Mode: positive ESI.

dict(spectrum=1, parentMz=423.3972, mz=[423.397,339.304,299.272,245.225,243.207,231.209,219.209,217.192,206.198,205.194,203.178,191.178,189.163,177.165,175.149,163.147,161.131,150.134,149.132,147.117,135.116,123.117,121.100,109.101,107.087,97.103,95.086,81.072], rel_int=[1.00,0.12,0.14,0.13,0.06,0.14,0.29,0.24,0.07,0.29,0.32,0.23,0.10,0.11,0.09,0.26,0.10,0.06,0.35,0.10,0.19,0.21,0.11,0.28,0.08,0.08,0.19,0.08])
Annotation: Tentative composition C31H51+. Estimated probability 0.81. RT = 912 s.
Fragment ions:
  m/z 95.086 C7H11+
  m/z 107.087 C8H11+
  m/z 109.101 C8H13+
  m/z 121.100 C9H13+
  m/z 123.117 C9H15+
  m/z 135.116 C10H15+
  m/z 147.117 C11H15+
  m/z 149.132 C11H17+
  m/z 161.131 C12H17+
  m/z 163.147 C12H19+
  m/z 175.149 C13H19+
  m/z 177.165 C13H21+
  m/z 189.163 C14H21+
  m/z 191.178 C14H23+
  m/z 203.178 C15H23+
  m/z 205.194 C15H25+
  m/z 219.209 C16H27+
  m/z 231.209 C17H27+ (C14H24 lost)
  m/z 245.225 C18H29+ (C13H22 lost)
  m/z 299.272 C22H35+ (C9H16 lost)
  m/z 339.304 C25H39+ (C6H12 lost)
  m/z 423.397 precursor

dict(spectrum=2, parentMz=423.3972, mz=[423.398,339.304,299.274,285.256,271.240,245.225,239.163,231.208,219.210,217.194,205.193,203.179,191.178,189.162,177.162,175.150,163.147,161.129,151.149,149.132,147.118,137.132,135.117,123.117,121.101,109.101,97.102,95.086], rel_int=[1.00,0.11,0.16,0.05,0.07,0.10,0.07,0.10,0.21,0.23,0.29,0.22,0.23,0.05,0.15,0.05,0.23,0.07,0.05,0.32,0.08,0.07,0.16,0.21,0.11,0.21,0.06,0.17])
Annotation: Tentative composition C31H51+. Estimated probability 0.80. RT = 913 s.
Fragment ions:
  m/z 95.086 C7H11+
  m/z 97.102 C7H13+
  m/z 109.101 C8H13+
  m/z 121.101 C9H13+
  m/z 123.117 C9H15+
  m/z 135.117 C10H15+
  m/z 137.132 C10H17+
  m/z 147.118 C11H15+
  m/z 149.132 C11H17+
  m/z 151.149 C11H19+
  m/z 163.147 C12H19+
  m/z 175.150 C13H19+
  m/z 177.162 C13H21+
  m/z 189.162 C14H21+
  m/z 191.178 C14H23+
  m/z 203.179 C15H23+
  m/z 205.193 C15H25+
  m/z 217.194 C16H25+
  m/z 219.210 C16H27+
  m/z 231.208 C17H27+ (C14H24 lost)
  m/z 245.225 C18H29+ (C13H22 lost)
  m/z 271.240 C20H31+ (C11H20 lost)
  m/z 285.256 C21H33+ (C10H18 lost)
  m/z 299.274 C22H35+ (C9H16 lost)
  m/z 339.304 C25H39+ (C6H12 lost)
  m/z 423.398 precursor

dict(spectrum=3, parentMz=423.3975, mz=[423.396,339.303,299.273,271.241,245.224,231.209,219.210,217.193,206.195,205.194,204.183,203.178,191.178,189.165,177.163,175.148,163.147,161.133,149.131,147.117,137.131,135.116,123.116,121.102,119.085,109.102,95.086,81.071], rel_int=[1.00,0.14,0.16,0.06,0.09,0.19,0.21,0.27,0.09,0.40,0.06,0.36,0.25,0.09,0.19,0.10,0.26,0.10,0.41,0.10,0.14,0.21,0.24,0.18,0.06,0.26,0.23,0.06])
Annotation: Tentative composition C31H51+. Estimated probability 0.80. RT = 914 s.
Fragment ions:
  m/z 81.071 C6H9+
  m/z 95.086 C7H11+
  m/z 109.102 C8H13+
  m/z 119.085 C9H11+
  m/z 121.102 C9H13+
  m/z 123.116 C9H15+
  m/z 135.116 C10H15+
  m/z 137.131 C10H17+
  m/z 147.117 C11H15+
  m/z 149.131 C11H17+
  m/z 161.133 C12H17+
  m/z 163.147 C12H19+
  m/z 175.148 C13H19+
  m/z 177.163 C13H21+
  m/z 189.165 C14H21+
  m/z 191.178 C14H23+
  m/z 203.178 C15H23+
  m/z 205.194 C15H25+
  m/z 217.193 C16H25+
  m/z 219.210 C16H27+
  m/z 231.209 C17H27+ (C14H24 lost)
  m/z 245.224 C18H29+ (C13H22 lost)
  m/z 271.241 C20H31+ (C11H20 lost)
  m/z 299.273 C22H35+ (C9H16 lost)
  m/z 339.303 C25H39+ (C6H12 lost)
  m/z 423.396 precursor

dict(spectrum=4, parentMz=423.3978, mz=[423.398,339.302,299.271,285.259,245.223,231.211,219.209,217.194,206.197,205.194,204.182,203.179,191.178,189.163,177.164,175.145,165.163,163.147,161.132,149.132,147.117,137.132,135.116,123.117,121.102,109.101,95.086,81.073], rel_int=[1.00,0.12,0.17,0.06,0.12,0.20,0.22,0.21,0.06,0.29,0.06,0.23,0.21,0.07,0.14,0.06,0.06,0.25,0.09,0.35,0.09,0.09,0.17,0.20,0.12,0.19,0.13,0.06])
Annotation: Tentative composition C31H51+. Estimated probability 0.81. RT = 915 s.
Fragment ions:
  m/z 95.086 C7H11+
  m/z 109.101 C8H13+
  m/z 121.102 C9H13+
  m/z 123.117 C9H15+
  m/z 135.116 C10H15+
  m/z 137.132 C10H17+
  m/z 147.117 C11H15+
  m/z 149.132 C11H17+
  m/z 161.132 C12H17+
  m/z 163.147 C12H19+
  m/z 165.163 C12H21+
  m/z 177.164 C13H21+
  m/z 189.163 C14H21+
  m/z 191.178 C14H23+
  m/z 203.179 C15H23+
  m/z 205.194 C15H25+
  m/z 217.194 C16H25+
  m/z 219.209 C16H27+
  m/z 231.211 C17H27+ (C14H24 lost)
  m/z 285.259 C21H33+ (C10H18 lost)
  m/z 299.271 C22H35+ (C9H16 lost)
  m/z 339.302 C25H39+ (C6H12 lost)
  m/z 423.398 precursor

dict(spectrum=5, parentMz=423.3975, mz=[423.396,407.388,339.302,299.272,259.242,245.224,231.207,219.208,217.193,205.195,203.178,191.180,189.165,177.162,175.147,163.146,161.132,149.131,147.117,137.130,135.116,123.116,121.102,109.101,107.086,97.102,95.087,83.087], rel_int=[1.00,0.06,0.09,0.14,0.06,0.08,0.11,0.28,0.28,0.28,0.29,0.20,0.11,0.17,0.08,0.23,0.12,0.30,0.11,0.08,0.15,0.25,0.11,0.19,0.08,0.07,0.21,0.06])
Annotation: Tentative composition C31H51+. Estimated probability 0.81. RT = 915 s.
Fragment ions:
  m/z 83.087 C6H11+
  m/z 95.087 C7H11+
  m/z 97.102 C7H13+
  m/z 107.086 C8H11+
  m/z 109.101 C8H13+
  m/z 121.102 C9H13+
  m/z 123.116 C9H15+
  m/z 135.116 C10H15+
  m/z 147.117 C11H15+
  m/z 149.131 C11H17+
  m/z 161.132 C12H17+
  m/z 163.146 C12H19+
  m/z 175.147 C13H19+
  m/z 177.162 C13H21+
  m/z 189.165 C14H21+
  m/z 191.180 C14H23+
  m/z 203.178 C15H23+
  m/z 205.195 C15H25+
  m/z 217.193 C16H25+
  m/z 219.208 C16H27+
  m/z 245.224 C18H29+ (C13H22 lost)
  m/z 259.242 C19H31+ (C12H20 lost)
  m/z 299.272 C22H35+ (C9H16 lost)
  m/z 339.302 C25H39+ (C6H12 lost)
  m/z 423.396 precursor

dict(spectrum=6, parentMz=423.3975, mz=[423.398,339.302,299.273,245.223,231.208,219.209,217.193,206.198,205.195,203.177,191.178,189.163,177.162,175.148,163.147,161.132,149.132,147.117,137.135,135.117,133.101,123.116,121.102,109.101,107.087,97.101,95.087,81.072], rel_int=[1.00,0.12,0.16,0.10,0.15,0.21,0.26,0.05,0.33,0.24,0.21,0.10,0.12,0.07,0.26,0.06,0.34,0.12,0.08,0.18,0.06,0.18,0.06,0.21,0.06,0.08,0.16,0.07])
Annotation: Tentative composition C31H51+. Estimated probability 0.80. RT = 916 s.
Fragment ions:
  m/z 95.087 C7H11+
  m/z 97.101 C7H13+
  m/z 107.087 C8H11+
  m/z 109.101 C8H13+
  m/z 121.102 C9H13+
  m/z 123.116 C9H15+
  m/z 133.101 C10H13+
  m/z 135.117 C10H15+
  m/z 147.117 C11H15+
  m/z 149.132 C11H17+
  m/z 161.132 C12H17+
  m/z 163.147 C12H19+
  m/z 175.148 C13H19+
  m/z 177.162 C13H21+
  m/z 189.163 C14H21+
  m/z 191.178 C14H23+
  m/z 203.177 C15H23+
  m/z 205.195 C15H25+
  m/z 217.193 C16H25+
  m/z 219.209 C16H27+
  m/z 231.208 C17H27+ (C14H24 lost)
  m/z 299.273 C22H35+ (C9H16 lost)
  m/z 339.302 C25H39+ (C6H12 lost)
  m/z 423.398 precursor

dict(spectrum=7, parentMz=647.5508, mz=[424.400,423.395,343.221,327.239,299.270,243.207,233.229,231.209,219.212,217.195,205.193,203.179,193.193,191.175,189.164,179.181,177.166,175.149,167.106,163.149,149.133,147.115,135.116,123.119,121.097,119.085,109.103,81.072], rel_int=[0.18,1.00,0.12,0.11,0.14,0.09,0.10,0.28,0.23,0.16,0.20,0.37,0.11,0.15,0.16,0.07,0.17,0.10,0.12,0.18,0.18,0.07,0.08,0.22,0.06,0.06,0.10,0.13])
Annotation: Low-mass fragments fit 163.149 C12H19+, 149.133 C11H17+. No confident formula. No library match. RT = 917 s

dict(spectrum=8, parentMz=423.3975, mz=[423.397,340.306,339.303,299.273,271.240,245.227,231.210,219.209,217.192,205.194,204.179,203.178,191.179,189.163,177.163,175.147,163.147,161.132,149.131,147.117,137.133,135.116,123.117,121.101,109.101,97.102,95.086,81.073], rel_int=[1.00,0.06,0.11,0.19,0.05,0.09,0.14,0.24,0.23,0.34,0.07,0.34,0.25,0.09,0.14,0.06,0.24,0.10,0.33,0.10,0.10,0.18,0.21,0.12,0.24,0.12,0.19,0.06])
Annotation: Tentative composition C31H51+. Estimated probability 0.80. RT = 917 s.
Fragment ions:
  m/z 95.086 C7H11+
  m/z 97.102 C7H13+
  m/z 109.101 C8H13+
  m/z 121.101 C9H13+
  m/z 123.117 C9H15+
  m/z 135.116 C10H15+
  m/z 137.133 C10H17+
  m/z 147.117 C11H15+
  m/z 149.131 C11H17+
  m/z 161.132 C12H17+
  m/z 163.147 C12H19+
  m/z 175.147 C13H19+
  m/z 177.163 C13H21+
  m/z 189.163 C14H21+
  m/z 191.179 C14H23+
  m/z 203.178 C15H23+
  m/z 205.194 C15H25+
  m/z 217.192 C16H25+
  m/z 219.209 C16H27+
  m/z 231.210 C17H27+ (C14H24 lost)
  m/z 245.227 C18H29+ (C13H22 lost)
  m/z 271.240 C20H31+ (C11H20 lost)
  m/z 299.273 C22H35+ (C9H16 lost)
  m/z 339.303 C25H39+ (C6H12 lost)
  m/z 423.397 precursor

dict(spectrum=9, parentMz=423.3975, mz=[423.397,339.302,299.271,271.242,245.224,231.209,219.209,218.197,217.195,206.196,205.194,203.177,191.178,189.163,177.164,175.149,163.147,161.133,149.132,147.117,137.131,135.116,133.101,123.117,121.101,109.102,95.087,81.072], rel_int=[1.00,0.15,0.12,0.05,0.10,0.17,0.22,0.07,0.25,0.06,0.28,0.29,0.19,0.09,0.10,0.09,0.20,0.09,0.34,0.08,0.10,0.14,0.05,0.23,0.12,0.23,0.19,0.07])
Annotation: Tentative composition C31H51+. Estimated probability 0.80. RT = 918 s.
Fragment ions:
  m/z 95.087 C7H11+
  m/z 109.102 C8H13+
  m/z 121.101 C9H13+
  m/z 123.117 C9H15+
  m/z 133.101 C10H13+
  m/z 135.116 C10H15+
  m/z 137.131 C10H17+
  m/z 147.117 C11H15+
  m/z 149.132 C11H17+
  m/z 161.133 C12H17+
  m/z 163.147 C12H19+
  m/z 175.149 C13H19+
  m/z 177.164 C13H21+
  m/z 189.163 C14H21+
  m/z 191.178 C14H23+
  m/z 203.177 C15H23+
  m/z 205.194 C15H25+
  m/z 217.195 C16H25+
  m/z 219.209 C16H27+
  m/z 231.209 C17H27+ (C14H24 lost)
  m/z 245.224 C18H29+ (C13H22 lost)
  m/z 271.242 C20H31+ (C11H20 lost)
  m/z 299.271 C22H35+ (C9H16 lost)
  m/z 339.302 C25H39+ (C6H12 lost)
  m/z 423.397 precursor

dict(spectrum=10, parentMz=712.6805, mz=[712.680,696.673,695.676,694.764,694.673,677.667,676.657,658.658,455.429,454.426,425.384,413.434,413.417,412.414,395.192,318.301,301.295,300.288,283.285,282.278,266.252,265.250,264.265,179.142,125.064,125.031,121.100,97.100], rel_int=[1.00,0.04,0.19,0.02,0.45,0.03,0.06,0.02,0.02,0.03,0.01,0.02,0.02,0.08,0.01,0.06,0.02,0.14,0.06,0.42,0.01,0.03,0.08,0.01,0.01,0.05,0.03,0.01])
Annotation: Ion C44H90NO5+, likely [M+H]+ of C44H89NO5; structure open. Likely class: Sphingolipids. Estimated probability 0.95. RT = 919 s.
Fragment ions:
  m/z 121.100 C9H13+
  m/z 264.265 C18H34N+
  m/z 265.250 C18H33O+
  m/z 282.278 C18H36NO+
  m/z 300.288 C18H38NO2+
  m/z 318.301 C18H40NO3+
  m/z 412.414 C26H54NO2+
  m/z 454.426 C28H56NO3+
  m/z 676.657 C44H86NO3+ (2 H2O lost)
  m/z 694.673 C44H88NO4+ (H2O lost)
  m/z 712.680 precursor

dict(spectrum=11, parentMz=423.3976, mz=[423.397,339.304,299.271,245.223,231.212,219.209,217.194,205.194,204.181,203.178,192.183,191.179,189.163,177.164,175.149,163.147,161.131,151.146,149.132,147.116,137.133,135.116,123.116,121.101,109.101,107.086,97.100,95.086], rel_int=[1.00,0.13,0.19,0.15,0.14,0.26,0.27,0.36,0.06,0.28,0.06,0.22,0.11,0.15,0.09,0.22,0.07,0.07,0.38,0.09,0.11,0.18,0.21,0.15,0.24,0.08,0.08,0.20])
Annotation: Tentative composition C31H51+. Estimated probability 0.80. RT = 919 s.
Fragment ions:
  m/z 95.086 C7H11+
  m/z 97.100 C7H13+
  m/z 107.086 C8H11+
  m/z 109.101 C8H13+
  m/z 121.101 C9H13+
  m/z 123.116 C9H15+
  m/z 135.116 C10H15+
  m/z 137.133 C10H17+
  m/z 147.116 C11H15+
  m/z 149.132 C11H17+
  m/z 151.146 C11H19+
  m/z 161.131 C12H17+
  m/z 163.147 C12H19+
  m/z 175.149 C13H19+
  m/z 177.164 C13H21+
  m/z 189.163 C14H21+
  m/z 191.179 C14H23+
  m/z 203.178 C15H23+
  m/z 205.194 C15H25+
  m/z 217.194 C16H25+
  m/z 219.209 C16H27+
  m/z 231.212 C17H27+ (C14H24 lost)
  m/z 299.271 C22H35+ (C9H16 lost)
  m/z 339.304 C25H39+ (C6H12 lost)
  m/z 423.397 precursor

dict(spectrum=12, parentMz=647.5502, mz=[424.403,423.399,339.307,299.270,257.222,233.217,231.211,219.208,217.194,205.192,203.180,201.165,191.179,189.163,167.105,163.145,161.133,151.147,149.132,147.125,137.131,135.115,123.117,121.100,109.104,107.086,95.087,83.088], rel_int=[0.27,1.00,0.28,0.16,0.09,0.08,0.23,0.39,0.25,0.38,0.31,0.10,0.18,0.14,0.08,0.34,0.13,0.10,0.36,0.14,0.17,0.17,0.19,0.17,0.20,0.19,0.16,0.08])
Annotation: Low-mass fragments fit 147.125 C5H15N4O+, 123.117 C9H15+, 107.086 C8H11+, 95.087 C7H11+. No confident formula. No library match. RT = 920 s

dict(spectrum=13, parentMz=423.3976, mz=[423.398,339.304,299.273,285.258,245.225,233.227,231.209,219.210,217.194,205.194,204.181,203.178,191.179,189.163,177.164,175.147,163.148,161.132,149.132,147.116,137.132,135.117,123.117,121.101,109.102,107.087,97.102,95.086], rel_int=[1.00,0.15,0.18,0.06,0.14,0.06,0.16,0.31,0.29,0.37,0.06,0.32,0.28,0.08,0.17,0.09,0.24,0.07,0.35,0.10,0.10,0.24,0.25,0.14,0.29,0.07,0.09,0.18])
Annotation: Tentative composition C31H51+. Estimated probability 0.81. RT = 920 s.
Fragment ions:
  m/z 95.086 C7H11+
  m/z 97.102 C7H13+
  m/z 107.087 C8H11+
  m/z 109.102 C8H13+
  m/z 121.101 C9H13+
  m/z 123.117 C9H15+
  m/z 135.117 C10H15+
  m/z 137.132 C10H17+
  m/z 147.116 C11H15+
  m/z 149.132 C11H17+
  m/z 161.132 C12H17+
  m/z 163.148 C12H19+
  m/z 175.147 C13H19+
  m/z 177.164 C13H21+
  m/z 189.163 C14H21+
  m/z 191.179 C14H23+
  m/z 203.178 C15H23+
  m/z 205.194 C15H25+
  m/z 217.194 C16H25+
  m/z 219.210 C16H27+
  m/z 231.209 C17H27+ (C14H24 lost)
  m/z 233.227 C17H29+ (C14H22 lost)
  m/z 245.225 C18H29+ (C13H22 lost)
  m/z 285.258 C21H33+ (C10H18 lost)
  m/z 299.273 C22H35+ (C9H16 lost)
  m/z 339.304 C25H39+ (C6H12 lost)
  m/z 423.398 precursor

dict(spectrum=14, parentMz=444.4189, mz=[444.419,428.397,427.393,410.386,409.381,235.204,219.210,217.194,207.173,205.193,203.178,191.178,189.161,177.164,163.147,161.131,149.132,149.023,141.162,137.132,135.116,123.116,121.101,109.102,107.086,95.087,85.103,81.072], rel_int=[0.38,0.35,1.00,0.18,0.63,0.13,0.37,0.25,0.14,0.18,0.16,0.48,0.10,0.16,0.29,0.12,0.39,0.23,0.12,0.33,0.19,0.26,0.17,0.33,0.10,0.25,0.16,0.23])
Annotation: Ion C30H54NO+, likely [M+NH4]+ of C30H50O; structure open. A better scan would help confirm this. Estimated probability 0.72. RT = 921 s.
Fragment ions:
  m/z 95.087 C7H11+
  m/z 107.086 C8H11+
  m/z 109.102 C8H13+
  m/z 121.101 C9H13+
  m/z 123.116 C9H15+
  m/z 135.116 C10H15+
  m/z 137.132 C10H17+
  m/z 141.162 C10H21+
  m/z 149.132 C11H17+
  m/z 161.131 C12H17+
  m/z 163.147 C12H19+
  m/z 177.164 C13H21+
  m/z 189.161 C14H21+
  m/z 191.178 C14H23+
  m/z 203.178 C15H23+
  m/z 205.193 C15H25+
  m/z 207.173 C14H23O+
  m/z 217.194 C16H25+
  m/z 219.210 C16H27+
  m/z 235.204 C16H27O+
  m/z 409.381 C30H49+ (H2O + NH3 lost)
  m/z 427.393 C30H51O+ (NH3 lost)
  m/z 444.419 precursor

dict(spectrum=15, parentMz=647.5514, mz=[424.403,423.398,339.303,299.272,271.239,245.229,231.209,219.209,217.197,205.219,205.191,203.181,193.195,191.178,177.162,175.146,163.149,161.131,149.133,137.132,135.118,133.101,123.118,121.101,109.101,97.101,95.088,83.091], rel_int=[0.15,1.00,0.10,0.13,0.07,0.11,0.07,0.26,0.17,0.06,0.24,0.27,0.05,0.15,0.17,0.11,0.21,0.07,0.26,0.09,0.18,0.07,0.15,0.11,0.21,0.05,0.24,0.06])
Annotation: Low-mass fragments fit 163.149 C12H19+, 149.133 C11H17+, 135.118 C10H15+, 123.118 C9H15+, 121.101 C9H13+, 97.101 C7H13+. No confident formula. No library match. RT = 922 s

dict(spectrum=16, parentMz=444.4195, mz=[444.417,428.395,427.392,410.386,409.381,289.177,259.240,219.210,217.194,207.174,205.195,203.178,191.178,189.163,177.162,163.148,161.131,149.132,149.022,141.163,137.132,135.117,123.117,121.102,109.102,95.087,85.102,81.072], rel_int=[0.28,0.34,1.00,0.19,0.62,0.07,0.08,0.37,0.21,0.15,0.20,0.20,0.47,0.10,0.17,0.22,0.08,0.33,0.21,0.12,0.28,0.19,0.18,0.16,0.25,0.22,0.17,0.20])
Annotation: Composition C30H54NO+; not identified further. A better scan would help confirm this. Estimated probability 0.94. RT = 923 s.
Fragment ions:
  m/z 85.102 C6H13+
  m/z 95.087 C7H11+
  m/z 109.102 C8H13+
  m/z 121.102 C9H13+
  m/z 123.117 C9H15+
  m/z 135.117 C10H15+
  m/z 137.132 C10H17+
  m/z 141.163 C10H21+
  m/z 149.132 C11H17+
  m/z 161.131 C12H17+
  m/z 163.148 C12H19+
  m/z 177.162 C13H21+
  m/z 189.163 C14H21+
  m/z 191.178 C14H23+
  m/z 203.178 C15H23+
  m/z 205.195 C15H25+
  m/z 207.174 C14H23O+
  m/z 217.194 C16H25+
  m/z 219.210 C16H27+
  m/z 259.240 C19H31+ (C11H23NO lost)
  m/z 409.381 C30H49+ (H2O + NH3 lost)
  m/z 427.392 C30H51O+ (NH3 lost)
  m/z 444.417 precursor

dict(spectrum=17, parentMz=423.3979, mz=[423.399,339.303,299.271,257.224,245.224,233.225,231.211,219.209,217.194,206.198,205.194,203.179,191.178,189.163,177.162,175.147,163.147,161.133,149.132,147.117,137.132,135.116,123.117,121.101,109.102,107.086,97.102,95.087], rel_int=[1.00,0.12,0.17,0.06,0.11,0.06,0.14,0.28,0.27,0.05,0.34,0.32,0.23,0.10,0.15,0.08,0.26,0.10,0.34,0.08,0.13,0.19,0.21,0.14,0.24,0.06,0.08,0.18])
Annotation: Tentative composition C31H51+. Estimated probability 0.81. RT = 923 s.
Fragment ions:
  m/z 95.087 C7H11+
  m/z 97.102 C7H13+
  m/z 107.086 C8H11+
  m/z 109.102 C8H13+
  m/z 121.101 C9H13+
  m/z 123.117 C9H15+
  m/z 135.116 C10H15+
  m/z 137.132 C10H17+
  m/z 147.117 C11H15+
  m/z 149.132 C11H17+
  m/z 161.133 C12H17+
  m/z 163.147 C12H19+
  m/z 175.147 C13H19+
  m/z 177.162 C13H21+
  m/z 189.163 C14H21+
  m/z 191.178 C14H23+
  m/z 203.179 C15H23+
  m/z 205.194 C15H25+
  m/z 217.194 C16H25+
  m/z 219.209 C16H27+
  m/z 231.211 C17H27+ (C14H24 lost)
  m/z 233.225 C17H29+ (C14H22 lost)
  m/z 245.224 C18H29+ (C13H22 lost)
  m/z 257.224 C19H29+ (C12H22 lost)
  m/z 299.271 C22H35+ (C9H16 lost)
  m/z 339.303 C25H39+ (C6H12 lost)
  m/z 423.399 precursor

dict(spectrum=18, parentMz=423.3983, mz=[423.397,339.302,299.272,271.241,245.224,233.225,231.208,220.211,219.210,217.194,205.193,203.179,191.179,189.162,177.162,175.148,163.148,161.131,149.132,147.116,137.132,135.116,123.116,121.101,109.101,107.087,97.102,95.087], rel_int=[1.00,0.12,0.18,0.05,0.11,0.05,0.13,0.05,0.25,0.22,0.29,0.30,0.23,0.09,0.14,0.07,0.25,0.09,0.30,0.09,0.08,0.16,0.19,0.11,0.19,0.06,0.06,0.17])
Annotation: Tentative composition C31H51+. Estimated probability 0.81. RT = 924 s.
Fragment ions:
  m/z 95.087 C7H11+
  m/z 97.102 C7H13+
  m/z 107.087 C8H11+
  m/z 109.101 C8H13+
  m/z 121.101 C9H13+
  m/z 123.116 C9H15+
  m/z 135.116 C10H15+
  m/z 137.132 C10H17+
  m/z 147.116 C11H15+
  m/z 149.132 C11H17+
  m/z 161.131 C12H17+
  m/z 163.148 C12H19+
  m/z 175.148 C13H19+
  m/z 177.162 C13H21+
  m/z 189.162 C14H21+
  m/z 191.179 C14H23+
  m/z 203.179 C15H23+
  m/z 205.193 C15H25+
  m/z 217.194 C16H25+
  m/z 219.210 C16H27+
  m/z 231.208 C17H27+ (C14H24 lost)
  m/z 233.225 C17H29+ (C14H22 lost)
  m/z 245.224 C18H29+ (C13H22 lost)
  m/z 271.241 C20H31+ (C11H20 lost)
  m/z 299.272 C22H35+ (C9H16 lost)
  m/z 339.302 C25H39+ (C6H12 lost)
  m/z 423.397 precursor

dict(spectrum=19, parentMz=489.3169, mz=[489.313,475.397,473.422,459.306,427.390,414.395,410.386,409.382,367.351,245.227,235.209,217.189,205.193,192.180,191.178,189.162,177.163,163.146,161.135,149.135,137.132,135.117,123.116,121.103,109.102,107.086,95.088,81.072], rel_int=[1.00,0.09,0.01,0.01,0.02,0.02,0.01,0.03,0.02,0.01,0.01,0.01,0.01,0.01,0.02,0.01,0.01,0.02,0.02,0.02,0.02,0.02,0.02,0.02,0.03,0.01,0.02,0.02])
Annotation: Losses from the precursor: CH2O to 459.306. Low-mass fragments fit 109.102 C8H13+, 107.086 C8H11+. No confident formula. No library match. RT = 925 s

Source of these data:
Species: Euphorbia segetalis
Acquired on: Maxis II q-TOF
Preparation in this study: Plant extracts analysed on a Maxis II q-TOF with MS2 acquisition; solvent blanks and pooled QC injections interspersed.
Material: stem
Project: Various plant parts
Keywords: Euphorbia, LC-MS
